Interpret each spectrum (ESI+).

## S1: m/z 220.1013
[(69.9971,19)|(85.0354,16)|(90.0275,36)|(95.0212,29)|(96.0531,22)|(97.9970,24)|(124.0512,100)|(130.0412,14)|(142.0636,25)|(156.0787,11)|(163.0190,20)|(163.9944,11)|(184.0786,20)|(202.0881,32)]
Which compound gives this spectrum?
Neutral losses: 2 H2O to 184.0786. Observed at 0.6 min.

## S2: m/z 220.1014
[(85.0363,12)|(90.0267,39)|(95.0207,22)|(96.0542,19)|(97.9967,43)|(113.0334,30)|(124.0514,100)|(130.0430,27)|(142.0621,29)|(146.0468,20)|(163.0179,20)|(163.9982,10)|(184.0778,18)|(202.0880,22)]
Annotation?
Not annotated. Observed at 0.6 min.

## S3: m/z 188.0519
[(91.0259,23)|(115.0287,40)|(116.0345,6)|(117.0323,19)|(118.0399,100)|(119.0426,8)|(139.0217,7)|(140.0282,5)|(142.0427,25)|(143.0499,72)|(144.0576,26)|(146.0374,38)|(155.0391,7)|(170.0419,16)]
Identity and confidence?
Neutral losses: H2O to 170.0419. Observed at 0.9 min.

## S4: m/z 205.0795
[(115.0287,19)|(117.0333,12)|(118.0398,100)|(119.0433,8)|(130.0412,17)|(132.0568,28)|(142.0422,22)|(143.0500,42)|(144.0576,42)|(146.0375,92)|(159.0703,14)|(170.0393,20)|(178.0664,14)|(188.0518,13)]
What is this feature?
Neutral losses: NH3 to 188.0518. Observed at 0.9 min.

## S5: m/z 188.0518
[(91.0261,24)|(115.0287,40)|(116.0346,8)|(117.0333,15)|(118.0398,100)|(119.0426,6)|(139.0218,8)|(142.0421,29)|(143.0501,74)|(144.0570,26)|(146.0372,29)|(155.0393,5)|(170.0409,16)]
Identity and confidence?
Neutral losses: H2O to 170.0409. Observed at 0.9 min.

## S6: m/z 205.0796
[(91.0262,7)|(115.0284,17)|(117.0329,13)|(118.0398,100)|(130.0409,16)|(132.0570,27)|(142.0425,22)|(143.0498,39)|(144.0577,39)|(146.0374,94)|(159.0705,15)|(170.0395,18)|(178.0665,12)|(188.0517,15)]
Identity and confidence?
Neutral losses: NH3 to 188.0517. Observed at 0.9 min.

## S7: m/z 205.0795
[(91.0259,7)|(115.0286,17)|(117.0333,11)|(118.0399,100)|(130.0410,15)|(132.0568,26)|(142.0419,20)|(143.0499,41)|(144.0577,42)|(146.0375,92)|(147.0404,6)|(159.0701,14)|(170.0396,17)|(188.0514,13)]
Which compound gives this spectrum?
Neutral losses: NH3 to 188.0514. Observed at 0.9 min.

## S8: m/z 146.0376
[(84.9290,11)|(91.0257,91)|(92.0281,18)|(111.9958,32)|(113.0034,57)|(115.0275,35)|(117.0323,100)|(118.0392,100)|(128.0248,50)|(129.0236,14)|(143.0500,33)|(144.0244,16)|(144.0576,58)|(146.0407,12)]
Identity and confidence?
Unknown. Observed at 1.0 min.

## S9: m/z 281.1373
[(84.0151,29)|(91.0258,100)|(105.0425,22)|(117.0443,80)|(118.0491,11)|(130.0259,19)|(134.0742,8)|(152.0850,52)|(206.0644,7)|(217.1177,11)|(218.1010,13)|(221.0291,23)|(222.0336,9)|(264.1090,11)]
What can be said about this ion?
Neutral losses: NH3 to 264.1090. Small ions: 117.0443 C7H5N2+. Observed at 1.3 min.

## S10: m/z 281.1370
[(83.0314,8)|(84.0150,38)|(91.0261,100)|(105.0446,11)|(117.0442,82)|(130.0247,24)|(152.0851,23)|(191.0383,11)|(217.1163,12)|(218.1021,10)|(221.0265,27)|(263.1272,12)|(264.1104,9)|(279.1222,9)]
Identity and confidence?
Small ions: 117.0442 C7H5N2+, 105.0446 C6H5N2+. Observed at 1.3 min.

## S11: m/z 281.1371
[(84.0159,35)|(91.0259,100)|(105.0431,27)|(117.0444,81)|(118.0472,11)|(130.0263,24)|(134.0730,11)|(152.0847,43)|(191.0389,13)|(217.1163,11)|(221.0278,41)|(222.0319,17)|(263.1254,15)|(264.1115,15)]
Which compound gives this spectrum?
Neutral losses: H2O to 263.1254. Small ions: 117.0444 C7H5N2+. Observed at 1.3 min.

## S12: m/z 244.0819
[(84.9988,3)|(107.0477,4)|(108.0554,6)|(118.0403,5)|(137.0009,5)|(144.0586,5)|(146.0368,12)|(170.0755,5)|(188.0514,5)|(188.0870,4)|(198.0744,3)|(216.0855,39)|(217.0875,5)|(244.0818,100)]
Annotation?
Neutral losses: CO to 216.0855. Small ions: 108.0554 C5H6N3+. Observed at 1.4 min.

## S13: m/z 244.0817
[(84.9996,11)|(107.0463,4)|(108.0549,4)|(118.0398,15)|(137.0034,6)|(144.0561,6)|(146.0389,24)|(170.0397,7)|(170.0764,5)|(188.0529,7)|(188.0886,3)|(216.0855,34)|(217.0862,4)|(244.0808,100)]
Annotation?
Neutral losses: CO to 216.0855. Small ions: 118.0398 C6H4N3+, 108.0549 C5H6N3+. Observed at 1.5 min.

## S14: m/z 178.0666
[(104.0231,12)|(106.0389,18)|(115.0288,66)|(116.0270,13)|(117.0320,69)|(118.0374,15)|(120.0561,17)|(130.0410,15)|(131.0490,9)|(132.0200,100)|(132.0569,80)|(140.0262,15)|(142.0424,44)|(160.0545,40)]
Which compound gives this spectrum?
Neutral losses: H2O to 160.0545. Observed at 2.0 min.

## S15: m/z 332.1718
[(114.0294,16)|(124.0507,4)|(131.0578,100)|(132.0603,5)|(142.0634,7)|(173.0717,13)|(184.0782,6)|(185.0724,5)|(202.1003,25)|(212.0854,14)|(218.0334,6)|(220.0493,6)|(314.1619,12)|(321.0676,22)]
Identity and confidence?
Unknown. Observed at 2.0 min.

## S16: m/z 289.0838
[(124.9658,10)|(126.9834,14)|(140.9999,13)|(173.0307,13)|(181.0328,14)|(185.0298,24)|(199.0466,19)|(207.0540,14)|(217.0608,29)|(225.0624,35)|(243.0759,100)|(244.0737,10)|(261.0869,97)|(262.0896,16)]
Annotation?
Formula candidates: C14H13N2O5+ 0.53. If right, neutral C14H12N2O5, [M+H]+. If C14H13N2O5+: peaks explained: 261.0869 C13H13N2O4+, 243.0759 C13H11N2O3+, 217.0608 C11H9N2O3+. Observed at 2.1 min.

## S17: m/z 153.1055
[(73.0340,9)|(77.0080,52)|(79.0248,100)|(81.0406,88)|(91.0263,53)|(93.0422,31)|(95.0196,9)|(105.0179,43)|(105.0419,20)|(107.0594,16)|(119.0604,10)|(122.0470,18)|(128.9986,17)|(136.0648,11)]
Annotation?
Unknown. Observed at 2.3 min.

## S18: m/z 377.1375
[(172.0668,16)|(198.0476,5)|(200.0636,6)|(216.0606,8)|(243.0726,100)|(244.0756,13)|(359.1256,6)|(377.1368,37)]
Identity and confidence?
Formula candidates: C15H25N2O7S+ 0.19. Observed at 2.6 min.

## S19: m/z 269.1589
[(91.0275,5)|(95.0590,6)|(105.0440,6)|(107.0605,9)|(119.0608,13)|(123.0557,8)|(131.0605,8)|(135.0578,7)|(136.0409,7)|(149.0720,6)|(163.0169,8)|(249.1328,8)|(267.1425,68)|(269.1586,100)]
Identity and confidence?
Small ions: 105.0440 C6H5N2+. Observed at 3.0 min.

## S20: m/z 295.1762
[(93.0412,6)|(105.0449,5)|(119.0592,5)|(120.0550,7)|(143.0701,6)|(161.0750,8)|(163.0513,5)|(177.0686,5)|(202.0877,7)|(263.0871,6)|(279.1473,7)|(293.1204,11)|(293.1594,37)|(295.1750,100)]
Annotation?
Small ions: 120.0550 C6H6N3+, 105.0449 C6H5N2+. Observed at 3.0 min.

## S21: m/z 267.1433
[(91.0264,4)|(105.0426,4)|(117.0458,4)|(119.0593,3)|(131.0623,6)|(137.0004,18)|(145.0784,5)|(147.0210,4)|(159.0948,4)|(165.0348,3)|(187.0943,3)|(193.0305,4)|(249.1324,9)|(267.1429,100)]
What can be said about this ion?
Neutral losses: H2O to 249.1324. Observed at 3.0 min.

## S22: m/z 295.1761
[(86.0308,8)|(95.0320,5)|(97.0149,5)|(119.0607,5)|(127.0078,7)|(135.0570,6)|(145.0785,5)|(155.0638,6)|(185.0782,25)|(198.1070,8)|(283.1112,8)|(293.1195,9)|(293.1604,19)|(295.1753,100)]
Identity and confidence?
Small ions: 119.0607 C7H7N2+. Observed at 3.0 min.

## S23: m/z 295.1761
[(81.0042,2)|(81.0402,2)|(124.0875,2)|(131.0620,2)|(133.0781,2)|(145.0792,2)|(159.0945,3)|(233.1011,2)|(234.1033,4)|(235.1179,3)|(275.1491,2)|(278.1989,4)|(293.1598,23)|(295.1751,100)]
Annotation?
Formula candidates: C13H27O7+ 0.19. Observed at 3.2 min.

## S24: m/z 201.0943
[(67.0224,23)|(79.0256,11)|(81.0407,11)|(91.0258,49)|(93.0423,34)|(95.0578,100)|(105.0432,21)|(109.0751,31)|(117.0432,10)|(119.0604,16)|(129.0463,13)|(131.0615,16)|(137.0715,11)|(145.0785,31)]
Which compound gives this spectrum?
Not annotated. Observed at 3.3 min.

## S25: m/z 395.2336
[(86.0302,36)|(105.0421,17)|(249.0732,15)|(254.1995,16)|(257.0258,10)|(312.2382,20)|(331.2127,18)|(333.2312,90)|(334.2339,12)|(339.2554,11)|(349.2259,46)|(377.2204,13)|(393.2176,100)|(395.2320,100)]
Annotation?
Ion formula probably C24H31N2O3+. A better scan would help confirm this. Observed at 3.3 min.

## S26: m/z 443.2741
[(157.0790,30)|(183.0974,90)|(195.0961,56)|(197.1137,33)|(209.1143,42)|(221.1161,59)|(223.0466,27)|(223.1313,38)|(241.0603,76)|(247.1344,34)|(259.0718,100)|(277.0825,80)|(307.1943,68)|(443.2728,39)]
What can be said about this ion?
Unassigned. Observed at 3.4 min.

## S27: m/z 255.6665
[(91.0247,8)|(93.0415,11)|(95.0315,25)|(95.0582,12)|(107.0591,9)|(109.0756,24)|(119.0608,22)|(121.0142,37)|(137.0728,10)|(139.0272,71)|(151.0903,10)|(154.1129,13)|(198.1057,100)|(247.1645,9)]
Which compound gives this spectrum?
Unknown. Observed at 3.5 min.

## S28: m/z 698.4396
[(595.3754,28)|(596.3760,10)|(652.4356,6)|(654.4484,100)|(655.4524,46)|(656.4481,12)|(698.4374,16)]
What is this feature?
Ion formula probably C42H61NNaO6+. Observed at 3.5 min.
Annotated peaks: 698.4374 precursor | 654.4484 C41H61NNaO4+ (loss of CO2) | 652.4356 C41H59NNaO4+ (loss of CH2O2)

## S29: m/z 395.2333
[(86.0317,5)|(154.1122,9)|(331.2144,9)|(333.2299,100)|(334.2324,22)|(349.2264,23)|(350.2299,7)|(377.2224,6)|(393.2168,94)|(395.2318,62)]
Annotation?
Ion formula probably C24H31N2O3+. A better scan would help confirm this. Observed at 3.5 min.

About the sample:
Organism or sample type: Fomitopsis maunceae
Instrument: impact HD
Material: mushroom fruiting body tissue
Setting: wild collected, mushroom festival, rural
Extract: methanol
Data set: Mount Pisgah Mushrooms 2019 Samples
Tags: Mushrooms, Mount Pisgah
